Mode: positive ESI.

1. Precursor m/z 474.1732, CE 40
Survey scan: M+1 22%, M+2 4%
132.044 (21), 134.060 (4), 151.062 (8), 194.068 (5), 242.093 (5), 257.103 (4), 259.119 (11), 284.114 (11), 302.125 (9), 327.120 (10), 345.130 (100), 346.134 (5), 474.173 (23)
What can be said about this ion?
Likely Folinic acid, Nc1nc(=O)c2c([nH]1)NCC(CNc1ccc(C(=O)NC(CCC(=O)O)C(=O)O)cc1)N2C=O (C20H23N7O7, [M+H]+). Confidence 0.71. Elutes at 5.0 min.
Assigned peaks: 132.044 C8H6NO+; 134.060 C8H8NO+; 151.062 C6H7N4O+; 194.068 C7H8N5O2+ (piece *C1CNc2[nH]c(N)nc(=O)c2N1C=O); 242.093 C13H12N3O2+; 345.130 C15H17N6O4+; 474.173 precursor
Candidates for C20H23N7O7 [M+H]+, with the chance of each: Folinic acid, Nc1nc(=O)c2c([nH]1)NCC(CNc1ccc(C(=O)NC(CCC(=O)O)C(=O)O)cc1)N2C=O 0.71; something else 0.29

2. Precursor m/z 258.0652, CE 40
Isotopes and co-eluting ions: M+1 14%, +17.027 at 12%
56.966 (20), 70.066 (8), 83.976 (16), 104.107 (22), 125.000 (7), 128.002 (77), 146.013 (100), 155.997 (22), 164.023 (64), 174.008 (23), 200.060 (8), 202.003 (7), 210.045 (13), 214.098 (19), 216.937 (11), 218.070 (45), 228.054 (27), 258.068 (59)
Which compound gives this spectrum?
Likely calcium adduct ion: CaC9H16NO5+. Confidence 0.90. Elutes at 5.0 min.

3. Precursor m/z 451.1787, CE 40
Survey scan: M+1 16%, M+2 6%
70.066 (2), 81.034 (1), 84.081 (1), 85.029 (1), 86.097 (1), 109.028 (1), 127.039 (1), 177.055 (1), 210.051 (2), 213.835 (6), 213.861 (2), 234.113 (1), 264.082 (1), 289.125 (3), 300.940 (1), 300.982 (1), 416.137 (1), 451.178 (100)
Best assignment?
Low-mass fragments fit 86.097 C5H12N+, 85.029 C4H5O2+, 84.081 C5H10N+, 81.034 C5H5O+, 70.066 C4H8N+. Often a marker: 84.081 (lysine or pipecolate immonium), 70.066 (proline immonium); isomers are possible. Formula: undetermined. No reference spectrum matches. Elutes at 5.0 min.

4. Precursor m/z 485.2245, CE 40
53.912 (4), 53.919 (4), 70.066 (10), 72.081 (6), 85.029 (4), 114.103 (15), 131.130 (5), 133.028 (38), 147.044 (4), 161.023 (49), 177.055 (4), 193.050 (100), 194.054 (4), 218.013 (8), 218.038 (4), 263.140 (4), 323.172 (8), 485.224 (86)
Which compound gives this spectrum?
C21H33N4O9+; most likely C21H32N4O9 as [M+H]+. No structure assigned. Confidence 0.82. The spectrum may be mixed. Elutes at 5.0 min.
Assigned peaks: 70.066 C4H8N+; 72.081 C4H10N+; 85.029 C4H5O2+; 114.103 C5H12N3+; 131.130 C5H15N4+; 133.028 C8H5O2+; 161.023 C9H5O3+; 177.055 C10H9O3+; 193.050 C10H9O4+; 263.140 C14H19N2O3+; 323.172 C15H23N4O4+; 485.224 precursor

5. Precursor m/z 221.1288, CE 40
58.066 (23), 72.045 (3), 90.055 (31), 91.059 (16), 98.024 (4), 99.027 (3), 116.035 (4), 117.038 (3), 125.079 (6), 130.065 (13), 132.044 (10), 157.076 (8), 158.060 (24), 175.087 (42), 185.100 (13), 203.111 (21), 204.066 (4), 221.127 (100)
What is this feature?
Mass differences fit C2H6O to 175.087, C3H9NO2 to 130.065. Ranked ion formulas (unconfirmed): C12H17N2O2+ (59% of fragment height). Top candidate: [M+H]+ of C12H16N2O2. Under C12H17N2O2+: assigned ions: 175.087 C10H11N2O+, 158.060 C10H8NO+, 157.076 C10H9N2+, 132.044 C8H6NO+, 130.065 C9H8N+, 98.024 C4H4NO2+, 90.055 C3H8NO2+, 72.045 C3H6NO+, 58.066 C3H8N+. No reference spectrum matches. The spectrum may be mixed. Elutes at 5.0 min.

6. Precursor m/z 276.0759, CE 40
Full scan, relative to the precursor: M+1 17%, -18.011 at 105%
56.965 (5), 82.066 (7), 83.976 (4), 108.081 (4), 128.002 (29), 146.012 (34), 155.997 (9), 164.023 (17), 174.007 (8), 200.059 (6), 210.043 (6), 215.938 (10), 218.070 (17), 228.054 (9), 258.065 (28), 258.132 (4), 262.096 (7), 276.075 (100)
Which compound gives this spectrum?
Likely calcium adduct ion: CaC9H18NO6+. Confidence 0.83. Elutes at 5.0 min.

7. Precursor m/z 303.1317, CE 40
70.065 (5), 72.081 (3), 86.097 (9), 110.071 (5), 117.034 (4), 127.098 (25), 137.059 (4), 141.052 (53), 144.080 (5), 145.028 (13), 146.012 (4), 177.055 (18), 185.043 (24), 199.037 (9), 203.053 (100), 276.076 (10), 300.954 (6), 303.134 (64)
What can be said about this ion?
Composition C14H20N2NaO4+; not identified further. This ion alone may not settle the call. The spectrum may be mixed. Elutes at 5.1 min.

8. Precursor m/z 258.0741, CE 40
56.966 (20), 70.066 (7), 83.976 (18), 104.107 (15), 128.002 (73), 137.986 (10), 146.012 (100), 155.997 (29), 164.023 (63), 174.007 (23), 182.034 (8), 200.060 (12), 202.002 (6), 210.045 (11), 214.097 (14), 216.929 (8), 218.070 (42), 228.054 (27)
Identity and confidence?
Low-mass fragments fit 104.107 C5H14NO+, 70.066 C4H8N+. Ranked ion formulas (unconfirmed): C7H17NO7P+ (62% of fragment height). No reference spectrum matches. The spectrum may be mixed. Elutes at 5.1 min.

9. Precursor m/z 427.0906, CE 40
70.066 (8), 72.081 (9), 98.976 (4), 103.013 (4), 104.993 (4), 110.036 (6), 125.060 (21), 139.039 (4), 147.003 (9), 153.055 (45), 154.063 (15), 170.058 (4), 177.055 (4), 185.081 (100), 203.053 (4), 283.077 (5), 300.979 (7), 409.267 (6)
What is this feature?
Tentative composition C15H23O12S+. Confidence 0.68. The spectrum may be mixed. Elutes at 5.1 min.
Assigned peaks: 98.976 H3O4S+; 125.060 C7H9O2+; 139.039 C7H7O3+; 153.055 C8H9O3+; 154.063 C8H10O3+•; 177.055 C10H9O3+; 185.081 C9H13O4+; 203.053 C12H11OS+
Candidates for C15H22O12S [M+H]+, with the chance of each: COc1cc(OC2OC(COS(=O)(=O)O)C(O)C(O)C2O)cc(OC)c1OC 0.09; COc1cc(OC2OC(CO)C(OS(=O)(=O)O)C(O)C2O)cc(OC)c1OC (in silico) 0.03; something else 0.88

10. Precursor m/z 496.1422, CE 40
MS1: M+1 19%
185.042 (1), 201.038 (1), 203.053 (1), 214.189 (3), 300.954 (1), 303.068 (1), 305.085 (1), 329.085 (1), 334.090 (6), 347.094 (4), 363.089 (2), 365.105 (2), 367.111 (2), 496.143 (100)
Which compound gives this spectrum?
C20H27NNaO12+; most likely C20H27NO12 as [M+Na]+. No structure assigned. Confidence 0.81. Elutes at 5.1 min.
Assigned peaks: 185.042 C6H10NaO5+; 201.038 C6H10NaO6+; 203.053 C6H12NaO6+; 303.068 C10H16NaO9+; 305.085 C10H18NaO9+; 329.085 C12H18NaO9+; 334.090 C14H17NNaO7+; 347.094 C12H20NaO10+; 363.089 C12H20NaO11+; 365.105 C12H22NaO11+; 496.143 precursor

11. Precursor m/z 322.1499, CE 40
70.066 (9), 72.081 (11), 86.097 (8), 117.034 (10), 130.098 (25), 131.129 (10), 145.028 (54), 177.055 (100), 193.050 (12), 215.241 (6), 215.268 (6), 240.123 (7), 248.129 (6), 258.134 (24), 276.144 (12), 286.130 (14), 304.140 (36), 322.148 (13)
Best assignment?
C13H24NO8+; most likely C13H23NO8 as [M+H]+. No structure assigned. Confidence 0.90. The spectrum may be mixed. Elutes at 5.1 min.
Assigned peaks: 70.066 C4H8N+; 72.081 C4H10N+; 86.097 C5H12N+; 117.034 C8H5O+; 145.028 C9H5O2+; 177.055 C10H9O3+; 193.050 C10H9O4+; 240.123 C12H18NO4+; 258.134 C12H20NO5+; 276.144 C12H22NO6+; 286.130 C13H20NO6+; 304.140 C13H22NO7+; 322.148 precursor

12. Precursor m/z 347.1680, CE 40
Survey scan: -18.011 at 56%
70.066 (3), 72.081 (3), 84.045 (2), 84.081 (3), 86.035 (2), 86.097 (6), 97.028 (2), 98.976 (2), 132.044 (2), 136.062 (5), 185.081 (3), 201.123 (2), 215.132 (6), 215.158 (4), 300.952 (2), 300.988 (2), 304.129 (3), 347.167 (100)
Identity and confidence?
Low-mass fragments fit 86.097 C5H12N+, 84.081 C5H10N+, 84.045 C4H6NO+, 72.081 C4H10N+, 70.066 C4H8N+. Often a marker: 86.097 (leucine or isoleucine immonium), 84.081 (lysine or pipecolate immonium), 84.045 (glutamate or glutamine fragment); isomers are possible. Formula: undetermined. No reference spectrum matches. Elutes at 5.1 min.

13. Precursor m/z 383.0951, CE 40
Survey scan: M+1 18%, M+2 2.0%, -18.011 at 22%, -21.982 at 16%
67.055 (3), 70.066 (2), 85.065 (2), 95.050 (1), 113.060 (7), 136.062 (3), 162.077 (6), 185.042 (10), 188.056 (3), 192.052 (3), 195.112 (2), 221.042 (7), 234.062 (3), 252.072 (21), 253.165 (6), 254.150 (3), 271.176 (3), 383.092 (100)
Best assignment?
Mass differences fit C6H10O5 to 221.042. Low-mass fragments fit 95.050 C6H7O+, 85.065 C5H9O+, 70.066 C4H8N+, 67.055 C5H7+. Formula: undetermined. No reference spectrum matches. Elutes at 5.1 min.

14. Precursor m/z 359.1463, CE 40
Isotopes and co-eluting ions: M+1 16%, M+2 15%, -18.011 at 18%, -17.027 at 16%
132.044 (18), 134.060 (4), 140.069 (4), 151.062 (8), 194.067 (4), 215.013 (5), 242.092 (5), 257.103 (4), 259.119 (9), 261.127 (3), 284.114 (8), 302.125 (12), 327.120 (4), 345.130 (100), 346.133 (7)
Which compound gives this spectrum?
Formula: undetermined. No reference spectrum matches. Elutes at 5.1 min.

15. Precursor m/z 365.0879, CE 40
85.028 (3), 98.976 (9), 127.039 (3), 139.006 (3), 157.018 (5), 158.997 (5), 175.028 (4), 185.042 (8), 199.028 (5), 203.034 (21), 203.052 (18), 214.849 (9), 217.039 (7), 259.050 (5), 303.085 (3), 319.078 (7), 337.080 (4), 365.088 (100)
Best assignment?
Low-mass fragments fit 127.039 C6H7O3+, 85.028 C4H5O2+. Formula: undetermined. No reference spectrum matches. The spectrum may be mixed. Elutes at 5.1 min.

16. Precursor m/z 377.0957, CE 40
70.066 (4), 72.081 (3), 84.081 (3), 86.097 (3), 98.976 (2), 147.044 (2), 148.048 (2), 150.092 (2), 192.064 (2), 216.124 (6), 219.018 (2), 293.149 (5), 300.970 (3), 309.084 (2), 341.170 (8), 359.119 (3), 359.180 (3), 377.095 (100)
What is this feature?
Composition C15H18N2NaO8+; not identified further. This ion alone may not settle the call. The spectrum may be mixed. Elutes at 5.1 min.

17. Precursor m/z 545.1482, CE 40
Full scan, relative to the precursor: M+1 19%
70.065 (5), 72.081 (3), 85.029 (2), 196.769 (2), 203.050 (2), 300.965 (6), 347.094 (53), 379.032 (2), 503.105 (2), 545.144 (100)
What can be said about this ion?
Low-mass fragments fit 72.081 C4H10N+, 70.065 C4H8N+. Formula: undetermined. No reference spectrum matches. Elutes at 5.1 min.

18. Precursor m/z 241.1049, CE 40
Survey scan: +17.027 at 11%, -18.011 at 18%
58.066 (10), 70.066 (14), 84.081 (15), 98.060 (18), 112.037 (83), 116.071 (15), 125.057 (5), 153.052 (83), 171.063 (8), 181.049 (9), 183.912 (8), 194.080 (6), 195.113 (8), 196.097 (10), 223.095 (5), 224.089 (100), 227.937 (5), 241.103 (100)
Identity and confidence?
Low-mass fragments fit 116.071 C5H10NO2+, 98.060 C5H8NO+, 84.081 C5H10N+, 70.066 C4H8N+, 58.066 C3H8N+. Formula: undetermined. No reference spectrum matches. Elutes at 5.1 min.

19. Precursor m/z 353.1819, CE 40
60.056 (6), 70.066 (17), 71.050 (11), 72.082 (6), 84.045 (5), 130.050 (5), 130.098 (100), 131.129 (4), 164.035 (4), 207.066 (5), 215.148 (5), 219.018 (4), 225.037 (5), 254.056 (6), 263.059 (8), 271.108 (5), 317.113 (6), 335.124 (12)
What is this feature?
Low-mass fragments fit 130.098 C5H12N3O+, 130.050 C5H8NO3+, 72.082 C4H10N+, 71.050 C4H7O+, 70.066 C4H8N+. Often a marker: 70.066 (proline immonium); isomers are possible. Ranked ion formulas (unconfirmed): C16H25N4O5+ (65% of fragment height). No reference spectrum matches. The spectrum may be mixed. Elutes at 5.1 min.

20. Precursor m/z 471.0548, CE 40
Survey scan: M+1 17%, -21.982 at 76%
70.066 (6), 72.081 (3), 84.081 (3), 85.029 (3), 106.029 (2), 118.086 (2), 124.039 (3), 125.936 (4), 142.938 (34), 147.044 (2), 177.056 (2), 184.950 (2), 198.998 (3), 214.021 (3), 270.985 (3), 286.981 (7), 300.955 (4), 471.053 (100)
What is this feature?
Low-mass fragments fit 118.086 C5H12NO2+, 85.029 C4H5O2+, 84.081 C5H10N+, 72.081 C4H10N+, 70.066 C4H8N+. Often a marker: 70.066 (proline immonium); isomers are possible. Formula: undetermined. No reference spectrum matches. Elutes at 5.1 min.

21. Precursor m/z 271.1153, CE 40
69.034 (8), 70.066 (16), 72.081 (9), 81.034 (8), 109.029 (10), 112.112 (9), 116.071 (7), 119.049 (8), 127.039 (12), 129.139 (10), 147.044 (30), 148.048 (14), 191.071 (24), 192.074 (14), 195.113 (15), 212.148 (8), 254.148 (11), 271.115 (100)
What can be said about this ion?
Low-mass fragments fit 116.071 C5H10NO2+, 112.112 C7H14N+, 81.034 C5H5O+, 72.081 C4H10N+, 70.066 C4H8N+, 69.034 C4H5O+. Often a marker: 70.066 (proline immonium); isomers are possible. Formula: undetermined. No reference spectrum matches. The spectrum may be mixed. Elutes at 5.1 min.

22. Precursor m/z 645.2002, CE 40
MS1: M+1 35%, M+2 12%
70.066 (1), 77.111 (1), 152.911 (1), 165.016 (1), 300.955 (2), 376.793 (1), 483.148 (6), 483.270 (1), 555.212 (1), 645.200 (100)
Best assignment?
Mass differences fit C6H10O5 to 483.148. Low-mass fragments fit 70.066 C4H8N+. Often a marker: 70.066 (proline immonium); isomers are possible. Formula: undetermined. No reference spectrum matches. Elutes at 5.1 min.

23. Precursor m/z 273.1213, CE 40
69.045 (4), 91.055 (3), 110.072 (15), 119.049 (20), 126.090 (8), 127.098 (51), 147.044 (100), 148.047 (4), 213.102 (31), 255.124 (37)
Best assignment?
Tentative composition C13H18N2NaO3+. This scan alone may not settle the call. Confidence 0.72. The spectrum may be mixed. Elutes at 5.1 min.
Assigned peaks: 119.049 C8H7O+; 126.090 C5H13NNaO+; 147.044 C9H7O2+; 213.102 C13H13N2O+

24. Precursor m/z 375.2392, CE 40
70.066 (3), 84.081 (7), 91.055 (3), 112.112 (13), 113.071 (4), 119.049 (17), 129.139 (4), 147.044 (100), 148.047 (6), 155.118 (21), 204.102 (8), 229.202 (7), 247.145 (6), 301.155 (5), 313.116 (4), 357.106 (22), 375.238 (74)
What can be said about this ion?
Ranked ion formulas (unconfirmed): C20H31N4O3+ (82% of fragment height). Top candidate: [M+H]+ of C20H30N4O3. Under C20H31N4O3+: assigned ions: 301.155 C17H21N2O3+, 247.145 C14H19N2O2+, 229.202 C11H25N4O+, 204.102 C12H14NO2+, 155.118 C8H15N2O+, 147.044 C9H7O2+, 129.139 C7H17N2+, 119.049 C8H7O+, 113.071 C5H9N2O+, 112.112 C7H14N+, 84.081 C5H10N+. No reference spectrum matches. The spectrum may be mixed. Elutes at 5.1 min.

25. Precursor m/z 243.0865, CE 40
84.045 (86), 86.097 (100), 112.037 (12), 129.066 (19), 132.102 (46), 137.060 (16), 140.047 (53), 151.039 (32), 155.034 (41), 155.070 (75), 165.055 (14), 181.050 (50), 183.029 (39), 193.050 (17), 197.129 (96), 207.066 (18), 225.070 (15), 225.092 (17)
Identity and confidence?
Low-mass fragments fit 84.045 C4H6NO+. Often a marker: 84.045 (glutamate or glutamine fragment); isomers are possible. Formula: undetermined. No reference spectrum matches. The spectrum may be mixed. Elutes at 5.1 min.

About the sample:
Organism or sample type: Triticum aestivum
Mass spectrometer: Thermo Q Exactive HF-X Orbitrap
Method: positive polarity, C18
Material: grain
Extract: 80% methanol
Strain: Zhoumai 22
Run details: cultivar: ZM22; chromatography: Reversed phase; Thermo Hypersil GOLD C18 (100 x 2.1mm, 1.9um)
Dataset: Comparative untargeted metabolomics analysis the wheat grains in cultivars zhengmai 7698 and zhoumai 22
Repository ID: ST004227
